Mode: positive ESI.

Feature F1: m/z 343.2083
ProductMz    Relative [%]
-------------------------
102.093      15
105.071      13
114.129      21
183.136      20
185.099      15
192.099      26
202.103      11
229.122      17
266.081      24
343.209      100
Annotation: Ion formula probably C16H32NaO6+. A better scan would help confirm this. It comes off at 3.8 min.

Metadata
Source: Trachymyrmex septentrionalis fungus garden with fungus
Acquired on: maXis
Sample metadata: extract: dichloromethane-methanol 2:1; strain: JKS1884; material: fungus garden; method: C18 reverse phase, ESI positive, maXis Q-TOF
Study: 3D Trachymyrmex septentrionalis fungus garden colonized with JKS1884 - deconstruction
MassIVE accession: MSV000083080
